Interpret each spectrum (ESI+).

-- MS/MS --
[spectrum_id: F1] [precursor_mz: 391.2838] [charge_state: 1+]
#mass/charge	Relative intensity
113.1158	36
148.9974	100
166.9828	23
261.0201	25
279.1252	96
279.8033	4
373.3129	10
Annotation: Best ion formula, uncertain: C24H39O4+. This scan alone may not settle the call. Much of the strong signal is not assigned to this ion. Elutes at 72.5 min.

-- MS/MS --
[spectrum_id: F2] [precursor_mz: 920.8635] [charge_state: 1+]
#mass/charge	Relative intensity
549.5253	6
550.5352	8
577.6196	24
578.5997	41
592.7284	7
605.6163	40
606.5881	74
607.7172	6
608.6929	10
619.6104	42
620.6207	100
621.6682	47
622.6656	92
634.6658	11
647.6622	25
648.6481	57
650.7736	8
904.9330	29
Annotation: Best ion formula, uncertain: C58H114NO6+. Elutes at 72.7 min.

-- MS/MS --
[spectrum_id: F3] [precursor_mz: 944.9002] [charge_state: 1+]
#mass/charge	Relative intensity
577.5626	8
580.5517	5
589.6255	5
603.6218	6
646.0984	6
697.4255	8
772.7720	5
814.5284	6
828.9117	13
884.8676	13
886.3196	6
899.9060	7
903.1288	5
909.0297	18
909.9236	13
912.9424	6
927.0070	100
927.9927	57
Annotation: Best ion formula, uncertain: C61H118NO5+. This scan alone may not settle the call. Elutes at 73.5 min.

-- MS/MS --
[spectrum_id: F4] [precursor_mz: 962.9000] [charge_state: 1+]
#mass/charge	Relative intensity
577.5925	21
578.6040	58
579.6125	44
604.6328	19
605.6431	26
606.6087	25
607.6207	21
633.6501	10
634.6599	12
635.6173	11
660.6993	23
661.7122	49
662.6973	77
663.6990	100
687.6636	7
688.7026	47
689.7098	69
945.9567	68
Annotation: Best ion formula, uncertain: C61H118NO6+. What was isolated is the M+2 isotope of that ion. Elutes at 72.9 min.

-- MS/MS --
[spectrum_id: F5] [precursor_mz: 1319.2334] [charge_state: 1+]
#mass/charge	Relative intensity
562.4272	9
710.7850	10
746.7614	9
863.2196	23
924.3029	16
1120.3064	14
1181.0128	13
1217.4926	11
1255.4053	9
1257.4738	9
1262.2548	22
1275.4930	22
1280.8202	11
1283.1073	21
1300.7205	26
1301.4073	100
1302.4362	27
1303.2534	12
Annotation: Best ion formula, uncertain: C90H160NO4+. Another ion of the same compound would help confirm this. Much of the strong signal is not assigned to this ion. Elutes at 72.9 min.

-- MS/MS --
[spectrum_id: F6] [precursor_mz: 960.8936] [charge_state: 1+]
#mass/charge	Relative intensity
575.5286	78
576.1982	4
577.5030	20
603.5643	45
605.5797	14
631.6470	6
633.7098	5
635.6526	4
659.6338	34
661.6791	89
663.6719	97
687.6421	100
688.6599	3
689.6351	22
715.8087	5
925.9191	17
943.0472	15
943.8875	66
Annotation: Best ion formula, uncertain: C61H118NO6+. Elutes at 73.3 min.

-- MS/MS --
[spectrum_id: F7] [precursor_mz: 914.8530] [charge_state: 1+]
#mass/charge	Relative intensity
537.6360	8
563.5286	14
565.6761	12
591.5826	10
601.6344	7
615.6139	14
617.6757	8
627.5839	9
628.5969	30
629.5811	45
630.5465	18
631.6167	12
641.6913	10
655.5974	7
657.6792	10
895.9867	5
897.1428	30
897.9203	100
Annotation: Best ion formula, uncertain: C59H112NO5+. This scan alone may not settle the call. Elutes at 72.5 min.

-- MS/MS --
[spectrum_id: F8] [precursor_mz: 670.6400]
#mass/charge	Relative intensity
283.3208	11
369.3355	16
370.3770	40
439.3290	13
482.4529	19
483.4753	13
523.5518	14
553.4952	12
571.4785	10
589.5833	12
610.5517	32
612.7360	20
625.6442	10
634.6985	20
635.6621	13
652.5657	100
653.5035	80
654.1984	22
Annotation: Best ion formula, uncertain: C45H82NO2+. What was isolated is the M+2 isotope of that ion. Elutes at 72.9 min.

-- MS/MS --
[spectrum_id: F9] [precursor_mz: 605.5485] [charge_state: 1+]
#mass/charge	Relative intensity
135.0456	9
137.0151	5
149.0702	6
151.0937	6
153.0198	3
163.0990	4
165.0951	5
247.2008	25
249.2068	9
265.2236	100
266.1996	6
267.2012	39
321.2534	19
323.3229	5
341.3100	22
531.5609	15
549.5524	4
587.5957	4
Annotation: Ion formula C39H73O4+; adduct and structure open. This scan alone may not settle the call. Elutes at 72.4 min.

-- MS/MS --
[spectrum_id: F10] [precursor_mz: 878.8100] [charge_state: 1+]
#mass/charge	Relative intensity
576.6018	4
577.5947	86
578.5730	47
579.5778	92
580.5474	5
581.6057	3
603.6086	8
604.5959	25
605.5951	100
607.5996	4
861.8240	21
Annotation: Ion formula C55H106NO6+; adduct and structure open. What was isolated is the M+2 isotope of that ion. Elutes at 73.2 min.

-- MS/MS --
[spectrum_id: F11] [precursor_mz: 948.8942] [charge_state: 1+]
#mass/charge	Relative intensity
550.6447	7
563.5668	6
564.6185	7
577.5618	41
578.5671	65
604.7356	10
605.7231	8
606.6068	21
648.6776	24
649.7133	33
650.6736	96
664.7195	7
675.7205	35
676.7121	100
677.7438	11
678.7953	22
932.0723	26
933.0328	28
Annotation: Best ion formula, uncertain: C60H118NO6+. Elutes at 73.4 min.

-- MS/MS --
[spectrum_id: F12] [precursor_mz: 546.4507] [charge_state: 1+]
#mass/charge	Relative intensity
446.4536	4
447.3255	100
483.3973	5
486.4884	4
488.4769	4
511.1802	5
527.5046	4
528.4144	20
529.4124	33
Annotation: Best ion formula, uncertain: C34H60NO4+. This scan alone may not settle the call. Much of the strong signal is not assigned to this ion. Elutes at 73.3 min.

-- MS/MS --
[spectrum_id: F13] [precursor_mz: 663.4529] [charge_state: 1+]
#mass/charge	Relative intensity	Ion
439.2033	14	C26H32O4P+
495.2660	100	C30H40O4P+
551.3282	64	C34H48O4P+
607.3914	16	C38H56O4P+ (C4H8 lost)
Annotation: Likely Tris(2,4-di-tert-butylphenyl)phosphate, CC(C)(C)c1ccc(OP(=O)(Oc2ccc(C(C)(C)C)cc2C(C)(C)C)Oc2ccc(C(C)(C)C)cc2C(C)(C)C)c(C(C)(C)C)c1 (C42H63O4P, [M+H]+). (p = 0.80). Elutes at 72.6 min.
Chance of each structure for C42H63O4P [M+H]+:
Tris(2,4-di-tert-butylphenyl)phosphate, CC(C)(C)c1ccc(OP(=O)(Oc2ccc(C(C)(C)C)cc2C(C)(C)C)Oc2ccc(C(C)(C)C)cc2C(C)(C)C)c(C(C)(C)C)c1: 80%
tris(3,5-ditert-butylphenyl) phosphate, CC(C)(C)c1cc(OP(=O)(Oc2cc(C(C)(C)C)cc(C(C)(C)C)c2)Oc2cc(C(C)(C)C)cc(C(C)(C)C)c2)cc(C(C)(C)C)c1: 4%
none of these: 16%

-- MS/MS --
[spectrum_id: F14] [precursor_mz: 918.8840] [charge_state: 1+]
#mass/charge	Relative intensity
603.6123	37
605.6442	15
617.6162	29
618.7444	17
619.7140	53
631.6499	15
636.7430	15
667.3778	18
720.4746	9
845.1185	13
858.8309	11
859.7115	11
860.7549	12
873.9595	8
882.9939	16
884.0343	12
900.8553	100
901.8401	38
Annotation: Best ion formula, uncertain: C59H116NO5+. Elutes at 73.4 min.

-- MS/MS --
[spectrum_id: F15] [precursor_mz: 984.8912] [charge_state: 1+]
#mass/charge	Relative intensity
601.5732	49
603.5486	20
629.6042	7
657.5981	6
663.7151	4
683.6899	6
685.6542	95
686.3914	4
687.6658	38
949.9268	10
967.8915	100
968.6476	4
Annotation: Ion formula C63H118NO6+; adduct and structure open. This scan alone may not settle the call. Elutes at 72.3 min.

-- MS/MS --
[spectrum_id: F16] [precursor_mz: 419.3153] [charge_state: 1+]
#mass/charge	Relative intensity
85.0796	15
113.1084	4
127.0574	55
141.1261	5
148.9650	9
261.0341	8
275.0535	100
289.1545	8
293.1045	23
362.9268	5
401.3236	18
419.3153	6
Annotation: Ion formula C26H43O4+; adduct and structure open. This scan alone may not settle the call. Much of the strong signal is not assigned to this ion. Elutes at 73.2 min.

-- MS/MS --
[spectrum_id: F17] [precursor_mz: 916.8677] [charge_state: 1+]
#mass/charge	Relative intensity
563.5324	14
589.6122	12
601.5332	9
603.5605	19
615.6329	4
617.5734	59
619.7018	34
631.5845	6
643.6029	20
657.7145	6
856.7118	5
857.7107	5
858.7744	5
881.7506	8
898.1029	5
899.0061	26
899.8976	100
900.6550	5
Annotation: Best ion formula, uncertain: C59H114NO5+. This scan alone may not settle the call. Elutes at 72.8 min.

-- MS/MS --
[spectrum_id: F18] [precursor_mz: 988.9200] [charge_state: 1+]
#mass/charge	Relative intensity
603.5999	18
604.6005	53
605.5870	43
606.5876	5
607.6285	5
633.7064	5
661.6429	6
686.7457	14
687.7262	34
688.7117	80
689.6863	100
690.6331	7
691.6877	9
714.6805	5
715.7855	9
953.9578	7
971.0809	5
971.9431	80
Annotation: Best ion formula, uncertain: C63H122NO6+. This scan alone may not settle the call. Elutes at 72.9 min.

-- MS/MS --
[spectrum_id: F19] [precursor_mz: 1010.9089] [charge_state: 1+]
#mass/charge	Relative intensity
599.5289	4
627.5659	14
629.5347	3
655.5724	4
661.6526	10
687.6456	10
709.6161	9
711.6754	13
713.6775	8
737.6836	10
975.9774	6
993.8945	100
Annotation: Best ion formula, uncertain: C65H120NO6+. Elutes at 72.6 min.

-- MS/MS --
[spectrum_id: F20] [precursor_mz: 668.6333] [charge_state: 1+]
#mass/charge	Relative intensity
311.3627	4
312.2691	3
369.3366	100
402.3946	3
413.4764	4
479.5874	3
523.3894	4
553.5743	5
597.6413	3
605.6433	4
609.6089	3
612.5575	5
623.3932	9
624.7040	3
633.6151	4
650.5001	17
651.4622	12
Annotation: Best ion formula, uncertain: C45H82NO2+. Elutes at 73.1 min.

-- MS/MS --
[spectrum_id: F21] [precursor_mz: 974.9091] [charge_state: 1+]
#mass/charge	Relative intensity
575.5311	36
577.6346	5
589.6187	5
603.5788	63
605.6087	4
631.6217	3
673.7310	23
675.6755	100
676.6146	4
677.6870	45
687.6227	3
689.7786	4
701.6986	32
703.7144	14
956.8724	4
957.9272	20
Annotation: Best ion formula, uncertain: C62H120NO6+. Elutes at 73.4 min.

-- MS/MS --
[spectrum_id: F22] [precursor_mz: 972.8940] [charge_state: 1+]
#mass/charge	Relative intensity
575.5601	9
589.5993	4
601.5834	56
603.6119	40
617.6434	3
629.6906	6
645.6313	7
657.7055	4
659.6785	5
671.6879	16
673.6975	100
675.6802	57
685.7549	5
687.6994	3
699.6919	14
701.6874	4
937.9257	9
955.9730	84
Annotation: Best ion formula, uncertain: C62H118NO6+. Elutes at 72.7 min.

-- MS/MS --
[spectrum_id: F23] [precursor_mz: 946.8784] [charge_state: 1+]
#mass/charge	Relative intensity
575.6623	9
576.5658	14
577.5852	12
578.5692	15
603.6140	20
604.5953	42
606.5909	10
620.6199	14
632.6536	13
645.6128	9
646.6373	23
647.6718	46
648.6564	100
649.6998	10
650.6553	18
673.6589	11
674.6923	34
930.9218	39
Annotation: Best ion formula, uncertain: C60H116NO6+. Elutes at 72.7 min.

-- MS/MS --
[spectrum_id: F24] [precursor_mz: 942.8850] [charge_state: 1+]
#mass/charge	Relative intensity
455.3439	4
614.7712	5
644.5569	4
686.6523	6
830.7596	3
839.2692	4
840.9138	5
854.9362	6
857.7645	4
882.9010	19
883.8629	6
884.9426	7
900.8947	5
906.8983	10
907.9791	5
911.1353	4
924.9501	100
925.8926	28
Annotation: Best ion formula, uncertain: C61H116NO5+. Another ion of the same compound would help confirm this. Elutes at 73.2 min.

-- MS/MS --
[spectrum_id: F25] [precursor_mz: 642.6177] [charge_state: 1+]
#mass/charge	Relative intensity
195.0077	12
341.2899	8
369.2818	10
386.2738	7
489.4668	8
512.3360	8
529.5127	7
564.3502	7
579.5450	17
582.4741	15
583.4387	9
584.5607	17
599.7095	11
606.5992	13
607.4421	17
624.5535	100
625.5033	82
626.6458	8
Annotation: Best ion formula, uncertain: C43H80NO2+. Elutes at 73.1 min.

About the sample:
Species: Mus musculus
MS platform: LTQ Orbitrap Velos
Study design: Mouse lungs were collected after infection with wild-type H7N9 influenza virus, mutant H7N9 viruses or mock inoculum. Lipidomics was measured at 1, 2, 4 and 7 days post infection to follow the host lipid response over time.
Sample metadata: time: 1 days; material: lung; method: lipidomics LC-MS/MS positive mode, LTQ Orbitrap Velos
Title: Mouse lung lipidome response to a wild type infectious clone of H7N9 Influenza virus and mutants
Tags: omics, lipidomics, H7N9
MassIVE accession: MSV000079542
